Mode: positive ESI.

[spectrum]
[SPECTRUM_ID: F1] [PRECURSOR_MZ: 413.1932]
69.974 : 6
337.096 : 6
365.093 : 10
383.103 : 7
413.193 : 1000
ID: Best ion formula, uncertain: C22H30NaO6+. Collision energy 27.5.

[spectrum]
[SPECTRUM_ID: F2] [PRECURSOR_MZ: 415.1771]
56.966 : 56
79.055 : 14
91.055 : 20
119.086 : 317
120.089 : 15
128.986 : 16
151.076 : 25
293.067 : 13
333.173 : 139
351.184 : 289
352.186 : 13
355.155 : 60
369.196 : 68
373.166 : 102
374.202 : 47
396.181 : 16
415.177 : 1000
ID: Mass differences fit C2H4O2 to 355.155. Fragments with one fitting formula: 151.076 C9H11O2+, 119.086 C9H11+, 91.055 C7H7+. Collision energy 27.5.

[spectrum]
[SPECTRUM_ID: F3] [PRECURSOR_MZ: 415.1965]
69.034 : 322 <C4H5O+>
81.034 : 192 <C5H5O+>
81.071 : 143 <C6H9+>
85.029 : 530 <C4H5O2+>
87.008 : 250 <C3H3O3+>
93.070 : 248 <C7H9+>
95.086 : 210 <C7H11+>
97.029 : 157 <C5H5O2+>
105.019 : 289 <C3H5O4+>
105.070 : 191 <C8H9+>
107.086 : 1000 <C8H11+>
109.029 : 151 <C6H5O2+>
109.102 : 293 <C8H13+>
119.086 : 257 <C9H11+>
121.101 : 408 <C9H13+>
127.039 : 278 <C6H7O3+>
149.133 : 465 <C11H17+>
167.143 : 208 <C11H19O+>
257.153 : 142 <C17H21O2+>
275.164 : 308 <C17H23O3+>
361.165 : 160 <C20H25O6+>
379.174 : 128
ID: Likely formula C20H30O9 ([M+H]+, ion C20H31O9+). Collision energy 27.5.

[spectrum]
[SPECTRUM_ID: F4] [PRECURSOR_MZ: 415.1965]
69.034 : 294 <C4H5O+>
81.034 : 173 <C5H5O+>
81.071 : 131 <C6H9+>
85.029 : 556 <C4H5O2+>
87.008 : 237 <C3H3O3+>
93.071 : 211 <C7H9+>
95.086 : 204 <C7H11+>
97.029 : 120 <C5H5O2+>
105.019 : 269 <C3H5O4+>
105.070 : 228 <C8H9+>
107.086 : 1000 <C8H11+>
109.102 : 206 <C8H13+>
119.086 : 194 <C9H11+>
121.101 : 318 <C9H13+>
127.039 : 253 <C6H7O3+>
149.132 : 311 <C11H17+>
159.117 : 122 <C12H15+>
167.143 : 145 <C11H19O+>
257.153 : 154 <C17H21O2+>
275.164 : 344 <C17H23O3+>
361.164 : 175
379.174 : 155 <C20H27O7+>
ID: Likely formula C20H30O9 ([M+H]+, ion C20H31O9+). Collision energy 27.5.

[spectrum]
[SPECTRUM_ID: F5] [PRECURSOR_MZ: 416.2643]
55.055 : 211 <C4H7+>
67.055 : 304 <C5H7+>
79.055 : 244 <C6H7+>
81.071 : 594 <C6H9+>
83.086 : 146 <C6H11+>
91.055 : 222 <C7H7+>
93.070 : 448 <C7H9+>
95.086 : 614 <C7H11+>
97.029 : 132 <C5H5O2+>
105.070 : 570 <C8H9+>
107.086 : 615 <C8H11+>
109.101 : 446 <C8H13+>
113.024 : 117 <C5H5O3+>
119.086 : 450 <C9H11+>
121.101 : 192 <C9H13+>
125.096 : 118 <C8H13O+>
133.101 : 179 <C10H13+>
135.117 : 175 <C10H15+>
147.117 : 346 <C11H15+>
161.132 : 151 <C12H17+>
163.148 : 208 <C12H19+>
203.179 : 1000 <C15H23+>
ID: Best ion formula, uncertain: C21H38NO7+. Collision energy 27.5.

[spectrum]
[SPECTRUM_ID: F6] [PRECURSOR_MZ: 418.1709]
85.029 : 89 <C4H5O2+>
91.055 : 119 <C7H7+>
119.049 : 211 <C8H7O+>
147.044 : 202 <C9H7O2+>
175.039 : 410 <C10H7O3+>
207.065 : 1000 <C11H11O4+>
239.091 : 140 <C12H15O5+>
ID: [M+NH4]+ of C18H24O10; a weak lead is COC(=O)C=Cc1cc(OC)c(OC2OC(CO)C(O)C(O)C2O)c(OC)c1 or something close to it. Collision energy 27.5.
Ranked candidates for C18H24O10 [M+NH4]+: 0.26 COC(=O)C=Cc1cc(OC)c(OC2OC(CO)C(O)C(O)C2O)c(OC)c1; 0.10 COc1cc(C=CC(=O)OCC2OC(OC)C(O)C(O)C2O)cc(OC)c1O; 0.64 other

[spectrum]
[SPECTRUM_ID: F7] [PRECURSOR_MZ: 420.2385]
57.034 : 24 <C3H5O+>
85.029 : 250 <C4H5O2+>
106.066 : 51 <C7H8N+>
113.023 : 30 <C5H5O3+>
118.065 : 82 <C8H8N+>
131.073 : 55 <C9H9N+•>
132.081 : 37 <C9H10N+>
134.096 : 22 <C9H12N+>
146.096 : 71 <C10H12N+>
160.112 : 87 <C11H14N+>
244.206 : 88 <C17H26N+>
272.201 : 503 <C18H26NO+>
273.204 : 29
290.211 : 130 <C18H28NO2+>
316.228 : 21 <C20H30NO2+>
360.217 : 24 <C21H30NO4+>
384.218 : 29 <C23H30NO4+>
402.227 : 401 <C23H32NO5+>
403.229 : 29
420.238 : 1000 <C23H34NO6+ precursor>
ID: Best ion formula, uncertain: C23H34NO6+. Collision energy 27.5.

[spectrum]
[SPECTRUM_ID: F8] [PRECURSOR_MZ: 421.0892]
60.962 : 8
61.998 : 10
69.909 : 16
69.913 : 19
104.993 : 15
135.044 : 10 <C8H7O2+>
150.031 : 11 <C8H6O3+•>
165.055 : 15 <C9H9O3+>
335.729 : 9
338.967 : 26
361.068 : 105 <C19H14NaO6+>
371.052 : 14
389.062 : 14
403.082 : 15
418.958 : 10
421.089 : 1000 <C21H18NaO8+ precursor>
ID: Likely formula C21H18O8 ([M+Na]+, ion C21H18NaO8+). Collision energy 27.5.
Ranked candidates for C21H18O8 [M+Na]+: 0.09 7-Deoxydoxorubicinone, COc1cccc2c1C(=O)c1c(O)c3c(c(O)c1C2=O)CC(O)(C(=O)CO)CC3; 0.03 COC(=O)C1c2cc3c(c(O)c2CCC1(C)O)C(=O)c1c(O)ccc(O)c1C3=O; 0.88 other

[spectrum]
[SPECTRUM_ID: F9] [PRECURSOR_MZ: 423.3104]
55.055 : 48 <C4H7+>
67.055 : 74 <C5H7+>
69.071 : 66 <C5H9+>
79.055 : 42 <C6H7+>
81.071 : 98 <C6H9+>
83.086 : 33 <C6H11+>
91.055 : 37 <C7H7+>
93.070 : 69 <C7H9+>
95.086 : 77 <C7H11+>
105.070 : 38 <C8H9+>
107.086 : 53 <C8H11+>
109.065 : 94 <C7H9O+>
119.086 : 42 <C9H11+>
121.101 : 33 <C9H13+>
123.081 : 366 <C8H11O+>
135.080 : 86 <C9H11O+>
177.127 : 34 <C12H17O+>
179.143 : 198 <C12H19O+>
275.201 : 51 <C18H27O2+>
303.268 : 41 <C21H35O+>
331.263 : 301 <C22H35O2+>
423.311 : 1000 <C25H43O5+ precursor>
ID: Likely formula C25H42O5 ([M+H]+, ion C25H43O5+). Collision energy 27.5.
Ranked candidates for C25H42O5 [M+H]+: 0.16 CCCCCc1oc(C=CCCCCCCCCC(=O)OCC(O)CO)c(C)c1C (in silico); 0.84 other

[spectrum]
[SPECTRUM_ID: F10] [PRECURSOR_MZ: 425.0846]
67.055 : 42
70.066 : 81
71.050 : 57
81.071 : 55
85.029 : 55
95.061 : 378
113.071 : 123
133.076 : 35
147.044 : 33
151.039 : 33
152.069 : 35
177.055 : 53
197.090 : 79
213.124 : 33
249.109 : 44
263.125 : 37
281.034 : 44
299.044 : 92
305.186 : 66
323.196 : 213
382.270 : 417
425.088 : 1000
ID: Fragments with one fitting formula: 133.076 C8H9N2+, 113.071 C5H9N2O+, 95.061 C5H7N2+, 85.029 C4H5O2+. Collision energy 27.5.

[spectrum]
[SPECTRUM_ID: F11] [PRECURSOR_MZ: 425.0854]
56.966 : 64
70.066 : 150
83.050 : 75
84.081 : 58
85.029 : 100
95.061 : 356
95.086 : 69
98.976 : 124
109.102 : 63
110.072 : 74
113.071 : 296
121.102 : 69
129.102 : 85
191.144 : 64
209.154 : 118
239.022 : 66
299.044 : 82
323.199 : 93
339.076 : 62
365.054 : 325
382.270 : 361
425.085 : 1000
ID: Fragments with one fitting formula: 129.102 C6H13N2O+, 121.102 C9H13+, 113.071 C5H9N2O+, 110.072 C5H8N3+, 95.086 C7H11+, 85.029 C4H5O2+, 84.081 C5H10N+. Possible markers: 110.072 (histidine immonium), 84.081 (lysine or pipecolate immonium). Collision energy 27.5.

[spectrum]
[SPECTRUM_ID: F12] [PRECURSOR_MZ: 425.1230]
275.070 : 70 <C18H11O3+>
276.078 : 120 <C18H12O3+•>
277.085 : 68
291.064 : 71
292.072 : 89
305.080 : 80
319.096 : 212
320.067 : 63
334.084 : 94
335.091 : 224 <C20H15O5+>
349.107 : 259 <C21H17O5+>
350.114 : 245 <C21H18O5+•>
351.086 : 72 <C20H15O6+>
363.086 : 133 <C21H15O6+>
367.081 : 70 <C20H15O7+>
379.081 : 374 <C21H15O7+>
380.086 : 99
381.133 : 138 <C22H21O6+>
393.096 : 144 <C22H17O7+>
394.104 : 1000 <C22H18O7+•>
395.111 : 91
425.123 : 706 <C23H21O8+ precursor>
ID: Likely formula C23H20O8 ([M+H]+, ion C23H21O8+). Class: Arylnaphthalene lignans. Collision energy 27.5.

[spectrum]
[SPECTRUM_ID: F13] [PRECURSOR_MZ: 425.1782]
55.055 : 12 <C4H7+>
67.055 : 63 <C5H7+>
69.034 : 10 <C4H5O+>
81.071 : 19 <C6H9+>
83.086 : 10 <C6H11+>
85.029 : 14 <C4H5O2+>
91.055 : 48 <C7H7+>
100.076 : 9
100.113 : 15
109.102 : 70 <C8H13+>
111.044 : 9 <C6H7O2+>
119.086 : 12 <C9H11+>
154.123 : 12
155.107 : 11 <C9H15O2+>
173.117 : 24 <C9H17O3+>
177.055 : 8 <C10H9O3+>
182.154 : 14
210.149 : 12
229.143 : 109 <C12H21O4+>
234.990 : 8
408.284 : 8
425.178 : 1000 <C19H30NaO9+ precursor>
ID: Best ion formula, uncertain: C19H30NaO9+. The call may need more than this one scan. Collision energy 27.5.
Ranked candidates for C19H30O9 [M+Na]+: 0.14 C=CC(C)(CCC=C(C)C)OC1OC(COC(=O)CC(=O)O)C(O)C(O)C1O; 0.12 CC(C)=CCCC(C)=CCOC1OC(COC(=O)CC(=O)O)C(O)C(O)C1O; 0.74 other

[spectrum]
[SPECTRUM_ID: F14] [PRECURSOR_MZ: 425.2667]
55.055 : 45 <C4H7+>
57.034 : 71 <C3H5O+>
57.071 : 264 <C4H9+>
67.055 : 51 <C5H7+>
71.086 : 127 <C5H11+>
81.071 : 65 <C6H9+>
83.086 : 44 <C6H11+>
85.102 : 81 <C6H13+>
95.086 : 94 <C7H11+>
109.101 : 43 <C8H13+>
113.000 : 798 <CH6O4P+>
169.026 : 1000 <C4H10O5P+>
313.274 : 572 <C19H37O3+>
ID: [M+H]+ of C20H41O7P; a weak lead is CCCCCCCCCCCCCCCC(=O)OCC(O)COP(=O)(O)OC or something close to it. Class: Glycerophospholipids. Collision energy 27.5.
Ranked candidates for C20H41O7P [M+H]+: 0.68 CCCCCCCCCCCCCCCC(=O)OCC(O)COP(=O)(O)OC; 0.03 CCCCCCCCCCCCCCCC(=O)OC(CO)COP(=O)(O)OC (in silico); 0.29 other

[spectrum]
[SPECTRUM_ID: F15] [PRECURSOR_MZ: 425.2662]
57.034 : 70 <C3H5O+>
57.071 : 279 <C4H9+>
67.055 : 53 <C5H7+>
69.071 : 63 <C5H9+>
71.086 : 165 <C5H11+>
81.071 : 68 <C6H9+>
83.086 : 57 <C6H11+>
85.102 : 63 <C6H13+>
95.086 : 118 <C7H11+>
109.102 : 50 <C8H13+>
113.000 : 780 <CH6O4P+>
169.026 : 1000 <C4H10O5P+>
313.273 : 567 <C19H37O3+>
ID: [M+H]+ of C20H41O7P; a weak lead is CCCCCCCCCCCCCCCC(=O)OCC(O)COP(=O)(O)OC or something close to it. Class: Glycerophospholipids. Collision energy 27.5.
Ranked candidates for C20H41O7P [M+H]+: 0.68 CCCCCCCCCCCCCCCC(=O)OCC(O)COP(=O)(O)OC; 0.03 CCCCCCCCCCCCCCCC(=O)OC(CO)COP(=O)(O)OC (in silico); 0.29 other

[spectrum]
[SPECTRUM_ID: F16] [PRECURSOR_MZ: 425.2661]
57.034 : 57 <C3H5O+>
57.071 : 203 <C4H9+>
71.086 : 119 <C5H11+>
81.070 : 57 <C6H9+>
83.086 : 52 <C6H11+>
85.102 : 74 <C6H13+>
95.086 : 111 <C7H11+>
113.000 : 810 <CH6O4P+>
169.026 : 1000 <C4H10O5P+>
313.273 : 511 <C19H37O3+>
314.277 : 40
ID: [M+H]+ of C20H41O7P; a weak lead is CCCCCCCCCCCCCCCC(=O)OCC(O)COP(=O)(O)OC or something close to it. Class: Glycerophospholipids. Collision energy 27.5.
Ranked candidates for C20H41O7P [M+H]+: 0.68 CCCCCCCCCCCCCCCC(=O)OCC(O)COP(=O)(O)OC; 0.03 CCCCCCCCCCCCCCCC(=O)OC(CO)COP(=O)(O)OC (in silico); 0.29 other

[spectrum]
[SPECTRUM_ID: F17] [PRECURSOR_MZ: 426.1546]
305.080 : 41
319.096 : 104 <C20H15O4+>
320.104 : 132 <C20H16O4+•>
336.099 : 87
351.122 : 58 <C21H19O5+>
364.094 : 44
365.102 : 48 <C21H17O6+>
395.112 : 1000 <C22H19O7+>
396.116 : 78
ID: Best ion formula, uncertain: C23H24NO7+. Collision energy 27.5.

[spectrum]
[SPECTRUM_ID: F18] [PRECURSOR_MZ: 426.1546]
67.055 : 54 <C5H7+>
81.071 : 50 <C6H9+>
93.071 : 40 <C7H9+>
134.081 : 50 <C5H12NO3+>
137.023 : 55 <C7H5O3+>
263.071 : 60 <C17H11O3+>
264.078 : 45
275.070 : 53 <C18H11O3+>
279.102 : 152 <C18H15O3+>
291.065 : 53 <C18H11O4+>
307.095 : 219
323.091 : 63 <C19H15O5+>
337.071 : 47 <C19H13O6+>
337.108 : 222 <C20H17O5+>
381.097 : 1000 <C21H17O7+>
382.100 : 77
395.076 : 48
ID: Best ion formula, uncertain: C23H24NO7+. Collision energy 27.5.

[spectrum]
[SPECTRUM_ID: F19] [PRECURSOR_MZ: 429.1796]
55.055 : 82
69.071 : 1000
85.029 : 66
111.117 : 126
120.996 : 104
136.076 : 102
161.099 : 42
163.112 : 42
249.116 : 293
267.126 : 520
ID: Mass differences fit C6H10O5 to 267.126, C6H12O6 to 249.116. Fragments with one fitting formula: 136.076 C8H10NO+, 111.117 C8H15+, 85.029 C4H5O2+. Collision energy 27.5.

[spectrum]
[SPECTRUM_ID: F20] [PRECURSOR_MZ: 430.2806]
69.034 : 68 <C4H5O+>
70.066 : 92 <C4H8N+>
79.055 : 67 <C6H7+>
81.071 : 88 <C6H9+>
86.061 : 279 <C4H8NO+>
87.045 : 199 <C4H7O2+>
93.071 : 87 <C7H9+>
98.061 : 710 <C5H8NO+>
121.101 : 87 <C9H13+>
126.055 : 172 <C6H8NO2+>
131.086 : 49 <C10H11+>
149.096 : 172 <C10H13O+>
154.086 : 51 <C8H12NO2+>
166.123 : 49 <C10H16NO+>
184.133 : 98 <C10H18NO2+>
224.164 : 73 <C13H22NO2+>
233.117 : 86 <C14H17O3+>
252.160 : 285 <C14H22NO3+>
258.170 : 55 <C13H24NO4+>
288.181 : 1000 <C14H26NO5+>
412.270 : 237 <C22H38NO6+>
430.280 : 460 <C22H40NO7+ precursor>
ID: Likely formula C22H39NO7 ([M+H]+, ion C22H40NO7+). Collision energy 27.5.

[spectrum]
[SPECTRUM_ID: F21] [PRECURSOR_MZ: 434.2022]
57.034 : 104 <C3H5O+>
75.045 : 53 <C3H7O2+>
85.029 : 118 <C4H5O2+>
91.055 : 54 <C7H7+>
103.055 : 294 <C8H7+>
110.037 : 49
119.049 : 99 <C8H7O+>
121.065 : 71 <C8H9O+>
123.044 : 109 <C7H7O2+>
131.049 : 1000 <C9H7O+>
137.060 : 198 <C8H9O2+>
138.068 : 169 <C8H10O2+•>
148.052 : 116 <C9H8O2+•>
151.075 : 82 <C9H11O2+>
161.060 : 41 <C10H9O2+>
163.075 : 714 <C10H11O2+>
166.062 : 173 <C9H10O3+•>
179.070 : 46 <C10H11O3+>
181.086 : 296 <C10H13O3+>
237.112 : 163 <C13H17O4+>
255.123 : 613 <C13H19O5+>
ID: [M+NH4]+ of C19H28O10; a weak lead is COc1cc(C=CCO)ccc1OC(CO)COC1OC(CO)C(O)C(O)C1O or something close to it. Collision energy 27.5.
Ranked candidates for C19H28O10 [M+NH4]+: 0.28 COc1cc(C=CCO)ccc1OC(CO)COC1OC(CO)C(O)C(O)C1O; 0.13 COc1cc(C=CCOC(CO)COC2OC(CO)C(O)C(O)C2O)ccc1O; 0.59 other

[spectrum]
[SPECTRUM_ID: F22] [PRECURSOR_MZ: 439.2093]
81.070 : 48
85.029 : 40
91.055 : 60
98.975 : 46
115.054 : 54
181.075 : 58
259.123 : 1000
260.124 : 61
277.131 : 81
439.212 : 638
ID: Fragments with one fitting formula: 115.054 C9H7+, 91.055 C7H7+. Collision energy 27.5.

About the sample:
Organism listed for the study: Rostellularia procumbens
Instrument: Q Exactive
Study: Reference metabolome of Rostellularia procumbens, several tissues, redundant spectra removed
